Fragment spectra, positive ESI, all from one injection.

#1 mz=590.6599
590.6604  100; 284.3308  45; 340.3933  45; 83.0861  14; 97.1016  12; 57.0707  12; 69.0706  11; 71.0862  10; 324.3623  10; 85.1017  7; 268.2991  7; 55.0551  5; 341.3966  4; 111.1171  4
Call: Tentative composition C41H84N+. RT 17.9 min.

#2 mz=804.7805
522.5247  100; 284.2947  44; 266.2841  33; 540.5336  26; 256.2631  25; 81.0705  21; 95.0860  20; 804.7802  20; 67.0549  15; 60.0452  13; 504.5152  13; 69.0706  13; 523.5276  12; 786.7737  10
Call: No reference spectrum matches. Formula: undetermined. Losses from the precursor: H2O to 786.7737. By mass alone: 95.0860 C7H11+, 81.0705 C6H9+, 69.0706 C5H9+. RT 18.0 min.

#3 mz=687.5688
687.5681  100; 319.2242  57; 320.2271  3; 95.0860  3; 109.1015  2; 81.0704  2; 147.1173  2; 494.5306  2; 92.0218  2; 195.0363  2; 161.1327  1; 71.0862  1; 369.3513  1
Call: Tentative composition C45H76NaO3+. RT 17.8 min.

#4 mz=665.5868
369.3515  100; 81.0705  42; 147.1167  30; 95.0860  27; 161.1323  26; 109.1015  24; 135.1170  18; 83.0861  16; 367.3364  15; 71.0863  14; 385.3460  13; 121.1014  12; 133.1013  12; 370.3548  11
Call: The ion is C45H77O3+. Class: Steroids and steroid derivatives. Estimated probability 0.93. RT 17.8 min.
Annotated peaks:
  71.0863 C5H11+
  81.0705 C6H9+
  83.0861 C6H11+
  95.0860 C7H11+
  109.1015 C8H13+
  121.1014 C9H13+
  133.1013 C10H13+
  135.1170 C10H15+
  147.1167 C11H15+
  161.1323 C12H17+
  367.3364 C27H43+

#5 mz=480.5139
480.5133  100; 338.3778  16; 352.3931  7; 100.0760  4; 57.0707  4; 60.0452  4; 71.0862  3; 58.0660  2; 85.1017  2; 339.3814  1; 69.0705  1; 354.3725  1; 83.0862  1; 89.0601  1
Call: The ion is C32H66NO+. RT 17.8 min.

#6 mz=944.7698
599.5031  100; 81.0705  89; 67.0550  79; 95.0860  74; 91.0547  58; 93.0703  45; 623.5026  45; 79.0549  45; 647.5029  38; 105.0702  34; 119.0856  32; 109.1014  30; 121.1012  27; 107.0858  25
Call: Tentative composition C59H103NNaO6+. This ion alone may not settle the call. Estimated probability 0.75. RT 17.7 min.
Annotated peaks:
  67.0550 C5H7+
  79.0549 C6H7+
  81.0705 C6H9+
  91.0547 C7H7+
  93.0703 C7H9+
  95.0860 C7H11+
  105.0702 C8H9+
  107.0858 C8H11+
  109.1014 C8H13+
  119.0856 C9H11+
  121.1012 C9H13+
  599.5031 C37H68NaO4+
  623.5026 C39H68NaO4+
  647.5029 C41H68NaO4+

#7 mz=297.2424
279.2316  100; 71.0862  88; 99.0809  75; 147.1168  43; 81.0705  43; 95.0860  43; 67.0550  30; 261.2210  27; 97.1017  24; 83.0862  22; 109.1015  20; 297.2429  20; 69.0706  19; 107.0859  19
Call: The ion is C18H33O3+. Estimated probability 1.00. RT 17.8 min.
Annotated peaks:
  67.0550 C5H7+
  69.0706 C5H9+
  71.0862 C5H11+
  81.0705 C6H9+
  83.0862 C6H11+
  95.0860 C7H11+
  97.1017 C7H13+
  99.0809 C6H11O+
  107.0859 C8H11+
  109.1015 C8H13+
  147.1168 C11H15+
  297.2429 C18H33O3+ (precursor)

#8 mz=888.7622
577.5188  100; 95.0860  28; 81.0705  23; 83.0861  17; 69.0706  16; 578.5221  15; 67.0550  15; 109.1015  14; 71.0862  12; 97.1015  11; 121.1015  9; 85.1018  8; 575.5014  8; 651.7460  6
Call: The ion is C55H102NO7+. Class: Glycerolipids. Estimated probability 0.93. RT 18.0 min.
Annotated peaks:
  67.0550 C5H7+
  69.0706 C5H9+
  71.0862 C5H11+
  81.0705 C6H9+
  83.0861 C6H11+
  85.1018 C6H13+
  95.0860 C7H11+
  97.1015 C7H13+
  109.1015 C8H13+
  121.1015 C9H13+

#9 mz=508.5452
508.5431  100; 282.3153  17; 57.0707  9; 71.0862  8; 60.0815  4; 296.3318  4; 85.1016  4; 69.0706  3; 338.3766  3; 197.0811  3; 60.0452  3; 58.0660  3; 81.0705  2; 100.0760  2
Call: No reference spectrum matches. Formula: undetermined. By mass alone: 100.0760 C5H10NO+, 85.1016 C6H13+, 81.0705 C6H9+, 71.0862 C5H11+, 69.0706 C5H9+. RT 17.9 min.

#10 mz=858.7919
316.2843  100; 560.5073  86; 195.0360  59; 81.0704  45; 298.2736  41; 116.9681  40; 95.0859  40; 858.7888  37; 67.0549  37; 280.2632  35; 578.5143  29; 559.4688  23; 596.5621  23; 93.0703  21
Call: Tentative composition C55H104NO5+. The call may need more than this one scan. RT 17.9 min.

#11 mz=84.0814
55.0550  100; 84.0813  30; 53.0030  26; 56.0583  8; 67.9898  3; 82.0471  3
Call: Tentative composition C5H10N+. Estimated probability 0.85. RT 17.9 min.
Annotated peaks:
  55.0550 C4H7+ (loss of CH3N)
  84.0813 C5H10N+ (precursor)

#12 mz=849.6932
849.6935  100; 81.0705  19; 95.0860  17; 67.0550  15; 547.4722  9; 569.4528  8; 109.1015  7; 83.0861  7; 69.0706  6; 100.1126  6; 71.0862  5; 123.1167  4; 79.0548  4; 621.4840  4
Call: Tentative composition C53H94NaO6+. RT 17.9 min.
Annotated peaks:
  67.0550 C5H7+
  69.0706 C5H9+
  71.0862 C5H11+
  79.0548 C6H7+
  81.0705 C6H9+
  83.0861 C6H11+
  95.0860 C7H11+
  109.1015 C8H13+
  123.1167 C9H15+
  849.6935 C53H94NaO6+ (precursor)

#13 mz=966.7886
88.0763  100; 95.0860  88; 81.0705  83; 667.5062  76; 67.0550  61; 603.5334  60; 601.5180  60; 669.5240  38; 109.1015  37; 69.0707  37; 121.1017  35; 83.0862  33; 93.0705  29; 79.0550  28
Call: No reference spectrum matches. Formula: undetermined. By mass alone: 121.1017 C9H13+, 109.1015 C8H13+, 95.0860 C7H11+, 93.0705 C7H9+, 88.0763 C4H10NO+, 83.0862 C6H11+, 81.0705 C6H9+. RT 18.0 min.

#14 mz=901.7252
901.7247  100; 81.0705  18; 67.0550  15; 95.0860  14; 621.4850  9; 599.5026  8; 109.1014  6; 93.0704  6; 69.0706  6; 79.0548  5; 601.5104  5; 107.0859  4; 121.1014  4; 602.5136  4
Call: Tentative composition C57H98NaO6+. RT 18.0 min.
Annotated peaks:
  67.0550 C5H7+
  69.0706 C5H9+
  79.0548 C6H7+
  81.0705 C6H9+
  93.0704 C7H9+
  95.0860 C7H11+
  107.0859 C8H11+
  109.1014 C8H13+
  121.1014 C9H13+
  599.5026 C37H68NaO4+
  901.7247 C57H98NaO6+ (precursor)

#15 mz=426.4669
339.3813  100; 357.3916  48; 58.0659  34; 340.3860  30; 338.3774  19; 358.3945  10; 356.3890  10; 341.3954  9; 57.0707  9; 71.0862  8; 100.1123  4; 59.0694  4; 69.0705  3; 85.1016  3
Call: The ion is C28H60NO+. This scan alone may not settle the call. Much of the strong signal is not assigned to this ion. RT 17.8 min.

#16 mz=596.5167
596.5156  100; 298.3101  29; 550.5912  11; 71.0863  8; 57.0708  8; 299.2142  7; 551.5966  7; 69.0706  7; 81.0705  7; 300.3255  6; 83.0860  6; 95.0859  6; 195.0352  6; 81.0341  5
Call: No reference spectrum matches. Formula: undetermined. By mass alone: 95.0859 C7H11+, 83.0860 C6H11+, 81.0705 C6H9+, 81.0341 C5H5O+. RT 17.8 min.

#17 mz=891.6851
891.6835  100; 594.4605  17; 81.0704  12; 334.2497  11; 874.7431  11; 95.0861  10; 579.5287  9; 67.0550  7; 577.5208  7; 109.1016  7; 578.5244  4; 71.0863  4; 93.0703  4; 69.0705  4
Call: The ion is C55H96KO6+. Class: Glycerolipids. This ion alone may not settle the call. Estimated probability 0.94. RT 17.9 min.
Annotated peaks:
  67.0550 C5H7+
  69.0705 C5H9+
  71.0863 C5H11+
  81.0704 C6H9+
  93.0703 C7H9+
  95.0861 C7H11+
  109.1016 C8H13+
  577.5208 C37H69O4+
  579.5287 C39H72K+
  891.6835 C55H96KO6+ (precursor)

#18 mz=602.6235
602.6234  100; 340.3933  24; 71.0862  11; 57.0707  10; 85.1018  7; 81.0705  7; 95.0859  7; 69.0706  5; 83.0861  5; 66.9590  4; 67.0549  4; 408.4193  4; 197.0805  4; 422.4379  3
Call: Tentative composition C41H80NO+. Class: Fatty Acyls. Estimated probability 0.74. RT 17.9 min.
Chance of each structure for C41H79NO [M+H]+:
  8% CCCCCC=CCC=CCCCCCCCC(=O)NCCCCCCCCCCCCCCCCCCCCCCC (in silico)
  5% CCCCCC=CCC=CCCCCCCCC(=O)N(C)CCCCCCCCCCCCCCCCCCCCCC (in silico)
  87% something else
Annotated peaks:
  57.0707 C4H9+
  67.0549 C5H7+
  69.0706 C5H9+
  71.0862 C5H11+
  81.0705 C6H9+
  83.0861 C6H11+
  85.1018 C6H13+
  95.0859 C7H11+
  422.4379 C28H56NO+
  602.6234 C41H80NO+ (precursor)

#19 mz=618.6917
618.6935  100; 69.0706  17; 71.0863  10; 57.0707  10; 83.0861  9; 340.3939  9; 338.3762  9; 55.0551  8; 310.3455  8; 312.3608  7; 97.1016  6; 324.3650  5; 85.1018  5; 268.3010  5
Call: Tentative composition C43H88N+. Estimated probability 0.85. RT 17.7 min.
Annotated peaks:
  55.0551 C4H7+
  57.0707 C4H9+
  69.0706 C5H9+
  71.0863 C5H11+
  83.0861 C6H11+
  85.1018 C6H13+
  97.1016 C7H13+
  268.3010 C18H38N+
  340.3939 C23H50N+
  618.6935 C43H88N+ (precursor)

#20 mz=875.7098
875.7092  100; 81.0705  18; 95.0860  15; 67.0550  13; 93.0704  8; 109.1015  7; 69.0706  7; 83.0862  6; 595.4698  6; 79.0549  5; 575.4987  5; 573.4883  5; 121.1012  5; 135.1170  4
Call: Tentative composition C55H96NaO6+. RT 18.0 min.
Annotated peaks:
  67.0550 C5H7+
  69.0706 C5H9+
  79.0549 C6H7+
  81.0705 C6H9+
  83.0862 C6H11+
  93.0704 C7H9+
  95.0860 C7H11+
  109.1015 C8H13+
  121.1012 C9H13+
  135.1170 C10H15+
  595.4698 C37H64NaO4+
  875.7092 C55H96NaO6+ (precursor)

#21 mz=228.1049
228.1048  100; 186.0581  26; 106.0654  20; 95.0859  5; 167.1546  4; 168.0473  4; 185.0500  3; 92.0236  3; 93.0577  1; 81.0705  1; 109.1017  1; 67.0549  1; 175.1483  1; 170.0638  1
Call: Tentative composition C11H18NO2S+. The call may need more than this one scan. Estimated probability 0.79. RT 18.0 min.
Annotated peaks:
  67.0549 C5H7+
  81.0705 C6H9+
  95.0859 C7H11+
  106.0654 C7H8N+
  109.1017 C8H13+
  168.0473 C8H10NOS+ (loss of C3H8O)
  170.0638 C8H12NOS+ (loss of C3H6O)
  186.0581 C8H12NO2S+ (loss of C3H6)
  228.1048 C11H18NO2S+ (precursor)

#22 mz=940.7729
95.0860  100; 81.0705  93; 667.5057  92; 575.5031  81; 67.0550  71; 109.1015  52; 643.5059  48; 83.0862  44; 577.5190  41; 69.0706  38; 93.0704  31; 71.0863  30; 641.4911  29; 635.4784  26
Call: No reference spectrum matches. Formula: undetermined. By mass alone: 109.1015 C8H13+, 95.0860 C7H11+, 93.0704 C7H9+, 83.0862 C6H11+, 81.0705 C6H9+. RT 17.9 min.

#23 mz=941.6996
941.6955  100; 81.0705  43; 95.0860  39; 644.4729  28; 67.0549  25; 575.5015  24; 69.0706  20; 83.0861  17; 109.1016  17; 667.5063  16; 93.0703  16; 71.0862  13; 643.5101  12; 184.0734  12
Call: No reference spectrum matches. Formula: undetermined. By mass alone: 109.1016 C8H13+, 95.0860 C7H11+, 93.0703 C7H9+, 83.0861 C6H11+, 81.0705 C6H9+, 71.0862 C5H11+. RT 17.9 min.

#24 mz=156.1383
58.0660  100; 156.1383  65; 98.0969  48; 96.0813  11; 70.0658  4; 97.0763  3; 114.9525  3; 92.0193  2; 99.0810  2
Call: Tentatively Triacetonamine, CC1(C)CC(=O)CC(C)(C)N1 (C9H17NO, [M+H]+). Estimated probability 0.66. RT 17.9 min.
Chance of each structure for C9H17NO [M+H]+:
  66% Triacetonamine, CC1(C)CC(=O)CC(C)(C)N1
  34% something else
Annotated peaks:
  58.0660 C3H8N+ (loss of C6H10O)
  70.0658 C4H8N+ (loss of C5H10O)
  96.0813 C6H10N+ (loss of C3H8O)
  98.0969 C6H12N+ (loss of C3H6O)
  156.1383 C9H18NO+ (precursor)

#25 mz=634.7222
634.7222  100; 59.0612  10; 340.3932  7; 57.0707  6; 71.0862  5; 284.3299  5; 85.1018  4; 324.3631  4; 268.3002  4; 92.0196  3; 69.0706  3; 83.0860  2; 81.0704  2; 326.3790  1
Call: Likely formula C44H92N ([M]+, ion C44H92N+). RT 17.8 min.

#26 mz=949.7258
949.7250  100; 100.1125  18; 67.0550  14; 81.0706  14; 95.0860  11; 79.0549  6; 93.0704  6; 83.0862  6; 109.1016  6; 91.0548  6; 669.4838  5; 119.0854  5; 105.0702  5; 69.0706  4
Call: Tentative composition C61H98NaO6+. Class: Glycerolipids. Estimated probability 0.90. RT 17.7 min.
Annotated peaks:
  67.0550 C5H7+
  69.0706 C5H9+
  79.0549 C6H7+
  81.0706 C6H9+
  83.0862 C6H11+
  91.0548 C7H7+
  93.0704 C7H9+
  95.0860 C7H11+
  105.0702 C8H9+
  109.1016 C8H13+
  119.0854 C9H11+
  949.7250 C61H98NaO6+ (precursor)

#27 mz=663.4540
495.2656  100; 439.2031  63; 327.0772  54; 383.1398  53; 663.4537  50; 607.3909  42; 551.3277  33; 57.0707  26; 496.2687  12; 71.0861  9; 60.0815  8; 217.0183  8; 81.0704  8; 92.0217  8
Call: The ion is C42H64O4P+. RT 17.7 min.

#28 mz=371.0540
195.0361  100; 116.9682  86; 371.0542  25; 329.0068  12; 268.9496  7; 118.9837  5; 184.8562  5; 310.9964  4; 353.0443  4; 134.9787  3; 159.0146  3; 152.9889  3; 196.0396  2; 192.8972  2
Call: Reads as metal adduct ion. Estimated probability 0.78. RT 17.9 min.

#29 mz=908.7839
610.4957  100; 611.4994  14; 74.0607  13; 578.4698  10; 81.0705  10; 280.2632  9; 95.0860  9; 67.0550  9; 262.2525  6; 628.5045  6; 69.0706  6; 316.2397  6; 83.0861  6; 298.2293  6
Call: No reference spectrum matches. Formula: undetermined. By mass alone: 95.0860 C7H11+, 83.0861 C6H11+, 81.0705 C6H9+, 74.0607 C3H8NO+. RT 17.9 min.

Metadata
Organism: Homo sapiens
MS platform: Q-Exactive MS
Study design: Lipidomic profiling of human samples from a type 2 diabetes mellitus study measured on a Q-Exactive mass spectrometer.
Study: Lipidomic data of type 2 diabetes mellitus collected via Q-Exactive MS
